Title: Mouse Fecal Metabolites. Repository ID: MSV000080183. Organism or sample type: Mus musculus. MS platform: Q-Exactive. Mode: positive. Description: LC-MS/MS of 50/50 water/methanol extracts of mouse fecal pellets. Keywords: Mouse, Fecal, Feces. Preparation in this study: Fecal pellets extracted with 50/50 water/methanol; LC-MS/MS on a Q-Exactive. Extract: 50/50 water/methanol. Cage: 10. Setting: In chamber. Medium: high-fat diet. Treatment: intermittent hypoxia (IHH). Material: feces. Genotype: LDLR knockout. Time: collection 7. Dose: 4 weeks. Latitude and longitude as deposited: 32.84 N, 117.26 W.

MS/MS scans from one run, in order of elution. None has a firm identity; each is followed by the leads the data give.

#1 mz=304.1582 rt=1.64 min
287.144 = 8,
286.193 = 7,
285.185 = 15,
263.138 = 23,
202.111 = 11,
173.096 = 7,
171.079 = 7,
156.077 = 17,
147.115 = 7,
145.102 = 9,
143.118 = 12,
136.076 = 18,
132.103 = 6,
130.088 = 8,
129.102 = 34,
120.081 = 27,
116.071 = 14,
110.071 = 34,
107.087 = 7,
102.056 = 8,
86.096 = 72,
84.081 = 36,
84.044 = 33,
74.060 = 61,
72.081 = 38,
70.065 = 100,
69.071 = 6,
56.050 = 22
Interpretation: Low-mass fragments fit 145.102 C11H13+, 132.103 C6H14NO2+, 130.088 C6H12NO2+, 120.081 C8H10N+, 116.071 C5H10NO2+, 107.087 C8H11+, 102.056 C4H8NO2+, 86.096 C5H12N+, 84.081 C5H10N+, 84.044 C4H6NO+, 74.060 C3H8NO+, 72.081 C4H10N+, 70.065 C4H8N+, 69.071 C5H9+, 56.050 C3H6N+. Possible markers: 120.081 (phenylalanine immonium), 86.096 (leucine or isoleucine immonium), 84.081 (lysine or pipecolate immonium). No formula scored well. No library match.

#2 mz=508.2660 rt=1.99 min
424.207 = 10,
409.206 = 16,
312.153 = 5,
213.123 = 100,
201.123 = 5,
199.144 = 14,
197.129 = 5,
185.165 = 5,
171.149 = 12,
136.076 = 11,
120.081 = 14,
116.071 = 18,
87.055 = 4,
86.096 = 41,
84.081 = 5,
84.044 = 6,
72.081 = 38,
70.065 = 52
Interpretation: Low-mass fragments fit 120.081 C8H10N+, 116.071 C5H10NO2+, 86.096 C5H12N+, 84.081 C5H10N+, 84.044 C4H6NO+, 72.081 C4H10N+, 70.065 C4H8N+. Possible markers: 86.096 (leucine or isoleucine immonium), 70.065 (proline immonium). No formula scored well. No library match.

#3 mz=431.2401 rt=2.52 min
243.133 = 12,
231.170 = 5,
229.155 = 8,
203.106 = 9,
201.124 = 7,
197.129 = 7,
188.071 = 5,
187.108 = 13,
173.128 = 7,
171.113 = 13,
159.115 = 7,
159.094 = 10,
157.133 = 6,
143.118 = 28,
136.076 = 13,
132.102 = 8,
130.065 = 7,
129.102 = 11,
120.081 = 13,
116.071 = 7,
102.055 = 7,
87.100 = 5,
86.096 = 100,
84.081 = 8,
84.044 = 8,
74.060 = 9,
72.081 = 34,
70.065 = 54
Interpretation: Low-mass fragments fit 130.065 C9H8N+, 120.081 C8H10N+, 116.071 C5H10NO2+, 102.055 C4H8NO2+, 86.096 C5H12N+, 84.081 C5H10N+, 84.044 C4H6NO+, 74.060 C3H8NO+, 72.081 C4H10N+, 70.065 C4H8N+. Possible markers: 86.096 (leucine or isoleucine immonium), 70.065 (proline immonium). No formula scored well. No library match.

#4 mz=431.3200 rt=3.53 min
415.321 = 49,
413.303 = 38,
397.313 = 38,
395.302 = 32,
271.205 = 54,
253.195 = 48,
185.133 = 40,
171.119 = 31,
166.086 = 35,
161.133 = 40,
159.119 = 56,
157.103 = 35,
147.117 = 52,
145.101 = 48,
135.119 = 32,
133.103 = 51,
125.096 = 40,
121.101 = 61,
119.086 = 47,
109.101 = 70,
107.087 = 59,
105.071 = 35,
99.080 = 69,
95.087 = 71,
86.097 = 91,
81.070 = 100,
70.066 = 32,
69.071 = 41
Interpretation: Neutral losses: 2 H2O to 395.302. Low-mass fragments fit 161.133 C12H17+, 147.117 C11H15+, 145.101 C11H13+, 121.101 C9H13+, 119.086 C9H11+, 109.101 C8H13+, 107.087 C8H11+, 95.087 C7H11+, 86.097 C5H12N+, 81.070 C6H9+, 70.066 C4H8N+, 69.071 C5H9+. Possible markers: 86.097 (leucine or isoleucine immonium), 70.066 (proline immonium). No formula scored well. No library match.

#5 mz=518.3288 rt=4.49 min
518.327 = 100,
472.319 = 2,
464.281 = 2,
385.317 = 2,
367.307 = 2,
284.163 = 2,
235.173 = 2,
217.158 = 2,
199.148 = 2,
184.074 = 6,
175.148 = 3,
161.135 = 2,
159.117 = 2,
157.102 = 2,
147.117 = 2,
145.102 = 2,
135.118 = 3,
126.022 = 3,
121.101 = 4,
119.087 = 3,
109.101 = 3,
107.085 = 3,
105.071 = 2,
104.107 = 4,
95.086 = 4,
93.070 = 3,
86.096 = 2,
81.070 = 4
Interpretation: Low-mass fragments fit 159.117 C12H15+, 157.102 C12H13+, 147.117 C11H15+, 145.102 C11H13+, 121.101 C9H13+, 109.101 C8H13+, 107.085 C8H11+, 105.071 C8H9+, 104.107 C5H14NO+, 95.086 C7H11+, 93.070 C7H9+, 86.096 C5H12N+, 81.070 C6H9+. Possible markers: 104.107 (choline). No formula scored well. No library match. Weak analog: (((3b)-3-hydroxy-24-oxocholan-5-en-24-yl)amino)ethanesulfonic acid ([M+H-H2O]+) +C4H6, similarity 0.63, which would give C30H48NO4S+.

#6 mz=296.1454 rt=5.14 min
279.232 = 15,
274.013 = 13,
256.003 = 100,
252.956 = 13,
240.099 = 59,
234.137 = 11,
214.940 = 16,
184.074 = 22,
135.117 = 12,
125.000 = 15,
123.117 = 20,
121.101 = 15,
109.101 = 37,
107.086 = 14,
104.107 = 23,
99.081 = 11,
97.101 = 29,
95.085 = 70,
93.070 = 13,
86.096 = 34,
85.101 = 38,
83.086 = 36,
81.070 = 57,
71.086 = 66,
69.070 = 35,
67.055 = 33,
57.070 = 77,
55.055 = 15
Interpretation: Low-mass fragments fit 135.117 C10H15+, 123.117 C9H15+, 121.101 C9H13+, 109.101 C8H13+, 107.086 C8H11+, 104.107 C5H14NO+, 97.101 C7H13+, 95.085 C7H11+, 93.070 C7H9+, 86.096 C5H12N+, 85.101 C6H13+, 83.086 C6H11+, 81.070 C6H9+, 71.086 C5H11+, 69.070 C5H9+, 67.055 C5H7+, 57.070 C4H9+, 55.055 C4H7+. Possible markers: 104.107 (choline). No formula scored well. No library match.

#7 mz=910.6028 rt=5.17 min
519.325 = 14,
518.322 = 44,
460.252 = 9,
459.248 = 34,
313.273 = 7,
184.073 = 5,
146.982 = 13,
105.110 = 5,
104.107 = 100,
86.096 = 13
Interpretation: Low-mass fragments fit 104.107 C5H14NO+, 86.096 C5H12N+. Possible markers: 104.107 (choline). No formula scored well. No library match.

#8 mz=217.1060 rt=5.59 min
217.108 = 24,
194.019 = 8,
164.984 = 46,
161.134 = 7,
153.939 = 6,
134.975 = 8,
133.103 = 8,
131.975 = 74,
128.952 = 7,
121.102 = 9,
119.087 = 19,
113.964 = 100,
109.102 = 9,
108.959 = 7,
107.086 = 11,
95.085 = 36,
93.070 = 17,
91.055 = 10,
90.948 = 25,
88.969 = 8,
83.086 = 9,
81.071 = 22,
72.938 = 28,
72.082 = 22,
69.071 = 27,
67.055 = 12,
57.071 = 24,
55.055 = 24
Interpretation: Low-mass fragments fit 109.102 C8H13+, 107.086 C8H11+, 95.085 C7H11+, 93.070 C7H9+, 91.055 C7H7+, 83.086 C6H11+, 81.071 C6H9+, 72.082 C4H10N+, 69.071 C5H9+, 67.055 C5H7+, 57.071 C4H9+, 55.055 C4H7+. No formula scored well. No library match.

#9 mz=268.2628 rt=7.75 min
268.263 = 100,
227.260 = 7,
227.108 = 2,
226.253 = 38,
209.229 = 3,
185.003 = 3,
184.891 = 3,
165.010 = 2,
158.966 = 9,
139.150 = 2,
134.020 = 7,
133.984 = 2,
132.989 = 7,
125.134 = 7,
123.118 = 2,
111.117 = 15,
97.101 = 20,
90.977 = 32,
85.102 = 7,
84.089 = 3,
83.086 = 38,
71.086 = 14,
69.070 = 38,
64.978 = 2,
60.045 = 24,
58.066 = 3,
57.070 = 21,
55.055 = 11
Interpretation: Tentative composition C17H34NO+. Estimated probability 0.88.
Peaks:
  268.263: C17H34NO+ (precursor)
  226.253: C15H32N+ loss of C2H2O
  139.150: C10H19+ loss of C7H15NO
  123.118: C9H15+ loss of C8H19NO
  111.117: C8H15+ loss of C9H19NO
  97.101: C7H13+ loss of C10H21NO
  85.102: C6H13+ loss of C11H21NO
  83.086: C6H11+ loss of C11H23NO
  71.086: C5H11+ loss of C12H23NO
  69.070: C5H9+ loss of C12H25NO
  60.045: C2H6NO+
  58.066: C3H8N+
  57.070: C4H9+
  55.055: C4H7+
